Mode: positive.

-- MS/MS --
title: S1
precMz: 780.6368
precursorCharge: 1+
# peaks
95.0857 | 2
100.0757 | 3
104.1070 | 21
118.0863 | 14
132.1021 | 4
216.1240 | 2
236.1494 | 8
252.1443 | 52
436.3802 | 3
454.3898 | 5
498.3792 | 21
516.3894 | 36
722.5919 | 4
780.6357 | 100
Ion formula probably C46H86NO8+. RT 10.7 min.
Fragment ions: 100.0757: C5H10NO+ | 104.1070: C5H14NO+ | 118.0863: C5H12NO2+ | 132.1021: C6H14NO2+ | 216.1240: C10H18NO4+ | 236.1494: C10H22NO5+ | 252.1443: C10H22NO6+ | 436.3802: C27H50NO3+ | 454.3898: C27H52NO4+ | 498.3792: C28H52NO6+ | 516.3894: C28H54NO7+ | 722.5919: C43H80NO7+ (loss of C3H6O) | 780.6357: C46H86NO8+ (precursor)

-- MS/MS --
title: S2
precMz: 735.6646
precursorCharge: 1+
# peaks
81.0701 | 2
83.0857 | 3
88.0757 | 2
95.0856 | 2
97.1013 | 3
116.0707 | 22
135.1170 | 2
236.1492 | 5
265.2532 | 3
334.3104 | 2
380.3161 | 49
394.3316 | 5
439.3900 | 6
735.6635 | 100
Low-mass fragments fit 116.0707 C5H10NO2+, 97.1013 C7H13+, 83.0857 C6H11+. RT 10.7 min.

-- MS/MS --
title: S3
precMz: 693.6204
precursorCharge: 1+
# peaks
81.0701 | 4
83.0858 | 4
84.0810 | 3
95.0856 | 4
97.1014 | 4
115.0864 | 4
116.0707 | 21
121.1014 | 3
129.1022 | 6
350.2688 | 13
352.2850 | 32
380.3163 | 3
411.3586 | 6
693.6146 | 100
Low-mass fragments fit 129.1022 C6H13N2O+, 121.1014 C9H13+, 116.0707 C5H10NO2+, 115.0864 C5H11N2O+, 97.1014 C7H13+, 95.0856 C7H11+, 84.0810 C5H10N+, 83.0858 C6H11+, 81.0701 C6H9+. RT 10.7 min.

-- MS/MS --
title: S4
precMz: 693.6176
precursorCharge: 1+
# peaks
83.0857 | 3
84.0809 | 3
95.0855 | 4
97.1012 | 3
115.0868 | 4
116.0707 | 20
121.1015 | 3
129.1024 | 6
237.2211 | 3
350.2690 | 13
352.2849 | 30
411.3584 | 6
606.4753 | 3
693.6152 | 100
Ion formula probably C42H81N2O5+. This scan alone may not settle the call. RT 10.7 min.
Fragment ions: 83.0857: C6H11+ | 84.0809: C5H10N+ | 95.0855: C7H11+ | 97.1012: C7H13+ | 115.0868: C5H11N2O+ | 116.0707: C5H10NO2+ | 121.1015: C9H13+ | 129.1024: C6H13N2O+ | 237.2211: C16H29O+ | 350.2690: C21H36NO3+ | 352.2849: C21H38NO3+ | 411.3584: C24H47N2O3+ | 693.6152: C42H81N2O5+ (precursor)

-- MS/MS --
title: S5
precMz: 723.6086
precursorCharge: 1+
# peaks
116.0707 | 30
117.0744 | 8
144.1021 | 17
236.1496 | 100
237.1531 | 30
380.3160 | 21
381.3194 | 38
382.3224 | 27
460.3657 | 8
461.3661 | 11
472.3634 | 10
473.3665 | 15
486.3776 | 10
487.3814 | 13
Low-mass fragments fit 144.1021 C7H14NO2+, 116.0707 C5H10NO2+. RT 10.7 min.

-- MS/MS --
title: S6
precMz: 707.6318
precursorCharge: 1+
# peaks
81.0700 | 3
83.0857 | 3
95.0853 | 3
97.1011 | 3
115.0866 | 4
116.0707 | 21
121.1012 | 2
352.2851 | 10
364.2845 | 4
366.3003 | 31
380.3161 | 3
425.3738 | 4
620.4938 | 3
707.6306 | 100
Low-mass fragments fit 121.1012 C9H13+, 116.0707 C5H10NO2+, 115.0866 C5H11N2O+, 97.1011 C7H13+, 95.0853 C7H11+, 83.0857 C6H11+, 81.0700 C6H9+. Formula candidates: C43H83N2O5+ (93% of fragment height). RT 10.7 min.

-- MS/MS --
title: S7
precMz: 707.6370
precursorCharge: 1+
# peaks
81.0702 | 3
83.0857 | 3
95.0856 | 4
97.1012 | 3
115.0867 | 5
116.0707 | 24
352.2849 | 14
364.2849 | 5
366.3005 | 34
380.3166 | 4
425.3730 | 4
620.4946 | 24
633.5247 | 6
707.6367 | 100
Low-mass fragments fit 116.0707 C5H10NO2+, 115.0867 C5H11N2O+, 97.1012 C7H13+, 95.0856 C7H11+, 83.0857 C6H11+, 81.0702 C6H9+. RT 10.7 min.

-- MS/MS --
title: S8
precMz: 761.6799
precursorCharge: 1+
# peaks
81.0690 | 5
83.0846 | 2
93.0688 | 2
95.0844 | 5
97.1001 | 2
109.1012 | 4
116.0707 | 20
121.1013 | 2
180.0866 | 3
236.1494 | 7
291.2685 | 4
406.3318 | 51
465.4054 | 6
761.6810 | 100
Low-mass fragments fit 116.0707 C5H10NO2+, 109.1012 C8H13+. RT 10.7 min.

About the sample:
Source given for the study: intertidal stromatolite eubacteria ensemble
Mass spectrometer: Q Exactive
Preparation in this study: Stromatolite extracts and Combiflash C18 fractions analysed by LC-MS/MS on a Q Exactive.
Flag: 7
Setting: intertidal pool
Material: stromatolite
Dataset: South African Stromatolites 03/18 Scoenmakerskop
